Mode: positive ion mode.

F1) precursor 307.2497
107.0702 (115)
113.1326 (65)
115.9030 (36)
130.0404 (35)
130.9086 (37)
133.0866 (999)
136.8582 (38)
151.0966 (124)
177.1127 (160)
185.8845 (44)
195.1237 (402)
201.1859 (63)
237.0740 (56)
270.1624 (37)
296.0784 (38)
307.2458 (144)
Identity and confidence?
Likely CCCCCCCCOCCOCCOCCOCCO (C16H34O5, [M+H]+). Class: Organooxygen compounds. (p = 0.82). Retention time: 4.9 min.
Structure candidates for C16H34O5 [M+H]+, most likely first: CCCCCCCCOCCOCCOCCOCCO 0.82; something else 0.18
Peaks: 201.1859 C12H25O2+ (*CCOCCOCCCCCCCC); 195.1237 C8H19O5+ (*OCCOCCOCCOCCO); 177.1127 C8H17O4+ (*CCOCCOCCOCCO); 151.0966 C6H15O4+ (*OCCOCCOCCO); 133.0866 C6H13O3+ (*CCOCCOCCO); 113.1326 C8H17+ (*CCCCCCCC); 107.0702 C4H11O3+ (*OCCOCCO)

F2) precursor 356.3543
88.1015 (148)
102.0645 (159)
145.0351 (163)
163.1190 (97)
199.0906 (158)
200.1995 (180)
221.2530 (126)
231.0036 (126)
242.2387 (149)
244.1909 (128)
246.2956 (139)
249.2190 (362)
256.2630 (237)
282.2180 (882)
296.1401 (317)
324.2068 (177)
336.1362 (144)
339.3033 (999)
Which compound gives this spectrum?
Ion formula probably C22H46NO2+. Some main peaks are unassigned, so the spectrum may be mixed. Retention time: 5.0 min.

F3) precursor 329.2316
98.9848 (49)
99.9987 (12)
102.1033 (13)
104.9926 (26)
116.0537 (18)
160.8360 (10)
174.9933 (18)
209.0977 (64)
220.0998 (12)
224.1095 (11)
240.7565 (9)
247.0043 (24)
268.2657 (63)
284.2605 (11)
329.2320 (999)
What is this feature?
Ion formula C16H34NaO5+; adduct and structure open. This ion alone may not settle the call. Retention time: 5.0 min.

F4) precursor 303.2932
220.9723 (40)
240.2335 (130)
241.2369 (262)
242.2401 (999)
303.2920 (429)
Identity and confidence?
Ion formula probably C17H37N2O2+. What was isolated is the M+2 isotope of that ion. Retention time: 5.0 min.

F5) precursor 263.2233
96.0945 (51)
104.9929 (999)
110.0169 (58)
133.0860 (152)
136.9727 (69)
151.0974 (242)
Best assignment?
Ion formula C14H31O4+; adduct and structure open. This scan alone may not settle the call. Some main peaks are unassigned, so the spectrum may be mixed. Retention time: 5.1 min.

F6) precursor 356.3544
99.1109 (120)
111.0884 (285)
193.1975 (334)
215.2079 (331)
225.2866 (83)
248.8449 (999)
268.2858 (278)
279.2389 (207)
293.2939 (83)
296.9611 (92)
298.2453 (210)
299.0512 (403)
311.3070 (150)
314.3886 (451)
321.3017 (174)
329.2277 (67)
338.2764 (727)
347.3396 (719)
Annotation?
Ion formula probably C22H46NO2+. Some main peaks are unassigned, so the spectrum may be mixed. Retention time: 5.2 min.

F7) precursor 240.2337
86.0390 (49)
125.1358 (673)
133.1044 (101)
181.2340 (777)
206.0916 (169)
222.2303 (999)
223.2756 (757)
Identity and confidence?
Ion formula probably C15H30NO+. This scan alone may not settle the call. Some main peaks are unassigned, so the spectrum may be mixed. Retention time: 5.2 min.

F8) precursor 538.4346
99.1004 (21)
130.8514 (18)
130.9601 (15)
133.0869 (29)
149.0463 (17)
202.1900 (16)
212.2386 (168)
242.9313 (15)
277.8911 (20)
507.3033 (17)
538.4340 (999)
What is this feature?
Low-mass fragments fit 149.0463 C6H5N4O+, 133.0869 C6H13O3+. Possible markers: 133.0869 (polyethylene glycol unit). Formula candidates: C28H60NO8+, score 0.14. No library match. Retention time: 5.3 min.

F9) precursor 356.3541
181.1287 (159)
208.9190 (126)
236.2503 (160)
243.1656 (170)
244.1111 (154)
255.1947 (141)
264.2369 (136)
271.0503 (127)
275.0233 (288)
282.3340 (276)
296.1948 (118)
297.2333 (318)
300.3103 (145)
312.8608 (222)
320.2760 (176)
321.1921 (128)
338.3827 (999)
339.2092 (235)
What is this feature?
Ion formula probably C22H46NO2+. Some main peaks are unassigned, so the spectrum may be mixed. Retention time: 5.3 min.

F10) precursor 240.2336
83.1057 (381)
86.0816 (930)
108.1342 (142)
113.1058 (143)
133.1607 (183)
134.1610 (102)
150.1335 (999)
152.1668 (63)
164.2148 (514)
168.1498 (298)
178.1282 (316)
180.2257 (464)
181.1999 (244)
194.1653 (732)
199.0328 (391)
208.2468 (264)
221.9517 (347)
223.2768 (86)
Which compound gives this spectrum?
Ion formula probably C15H30NO+. This scan alone may not settle the call. Some main peaks are unassigned, so the spectrum may be mixed. Retention time: 5.4 min.

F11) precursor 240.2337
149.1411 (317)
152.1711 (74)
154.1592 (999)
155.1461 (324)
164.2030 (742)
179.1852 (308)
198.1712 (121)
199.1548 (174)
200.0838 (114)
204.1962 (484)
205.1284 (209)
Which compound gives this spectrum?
Ion formula probably C15H30NO+. This scan alone may not settle the call. Some main peaks are unassigned, so the spectrum may be mixed. Retention time: 5.7 min.

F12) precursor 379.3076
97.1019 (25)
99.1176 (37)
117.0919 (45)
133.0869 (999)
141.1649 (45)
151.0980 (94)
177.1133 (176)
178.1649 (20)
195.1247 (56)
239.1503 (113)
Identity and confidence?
Tentatively 2-[2-[2-[2-(2-decoxyethoxy)ethoxy]ethoxy]ethoxy]ethanol, CCCCCCCCCCOCCOCCOCCOCCOCCO or a related isomer (C20H42O6, [M+H]+). Class: Organooxygen compounds. (p = 0.59). Retention time: 6.4 min.
Structure candidates for C20H42O6 [M+H]+, most likely first: 2-[2-[2-[2-(2-decoxyethoxy)ethoxy]ethoxy]ethoxy]ethanol, CCCCCCCCCCOCCOCCOCCOCCOCCO 0.59; CCCCCCC(C)CCOCCOCCOCCOCCOCCO 0.03; CCCCCC(C)CCCOCCOCCOCCOCCOCCO 0.03; something else 0.35
Peaks: 239.1503 C10H23O6+; 195.1247 C8H19O5+; 177.1133 C8H17O4+; 151.0980 C6H15O4+; 141.1649 C10H21+; 133.0869 C6H13O3+; 117.0919 C6H13O2+

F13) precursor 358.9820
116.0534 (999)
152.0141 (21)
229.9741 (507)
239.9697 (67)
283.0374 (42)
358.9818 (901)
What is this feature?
Probably not a sample metabolite as such: aluminium adduct ion, AlC15H8O7S+. (p = 0.62). Retention time: 6.4 min.

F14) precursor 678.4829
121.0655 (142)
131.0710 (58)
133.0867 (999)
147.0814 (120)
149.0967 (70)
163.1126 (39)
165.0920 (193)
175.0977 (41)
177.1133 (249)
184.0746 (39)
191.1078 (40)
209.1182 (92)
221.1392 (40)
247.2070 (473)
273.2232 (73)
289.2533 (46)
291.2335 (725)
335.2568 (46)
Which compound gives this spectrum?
Tentatively CCCCCCCCCc1ccc(OCCOCCOCCOCCOCCOCCOCCOCCOCCOCCO)cc1 or a related isomer (C35H64O11, [M+NH4]+). Class: Phenol ethers. (p = 0.53). Retention time: 6.5 min.
Structure candidates for C35H64O11 [M+NH4]+, most likely first: CCCCCCCCCc1ccc(OCCOCCOCCOCCOCCOCCOCCOCCOCCOCCO)cc1 0.34; CC(C)CC(C)CC(C)c1ccc(OCCOCCOCCOCCOCCOCCOCCOCCOCCOCCO)cc1 0.06; CCC(C)CCC(CC)c1ccc(OCCOCCOCCOCCOCCOCCOCCOCCOCCOCCO)cc1 0.06; CCCCCCC(C)(C)c1ccc(OCCOCCOCCOCCOCCOCCOCCOCCOCCOCCO)cc1 0.04; CC(C)CCCCCCc1ccc(OCCOCCOCCOCCOCCOCCOCCOCCOCCOCCO)cc1 0.03; something else 0.47
Peaks: 291.2335 C19H31O2+; 289.2533 C20H33O+; 273.2232 C19H29O+; 247.2070 C17H27O+; 221.1392 C10H21O5+; 209.1182 C12H17O3+; 177.1133 C8H17O4+; 175.0977 C8H15O4+; 165.0920 C10H13O2+; 149.0967 C10H13O+; 147.0814 C10H11O+; 133.0867 C6H13O3+; 131.0710 C6H11O3+; 121.0655 C8H9O+

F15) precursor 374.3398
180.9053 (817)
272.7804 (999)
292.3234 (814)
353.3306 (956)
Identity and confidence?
Ion formula probably C20H44N3O3+. This ion alone may not settle the call. Retention time: 6.5 min.

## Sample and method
Organism or sample type: Homo sapiens
Acquired on: LTQ Orbitrap Velos
Study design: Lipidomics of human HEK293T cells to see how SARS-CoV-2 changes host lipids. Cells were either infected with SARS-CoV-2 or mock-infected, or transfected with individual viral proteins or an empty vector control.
Strain: HEK293T
Treatment: viral protein NSP9 plasmid
Material: cells
Time: 48 h
Title: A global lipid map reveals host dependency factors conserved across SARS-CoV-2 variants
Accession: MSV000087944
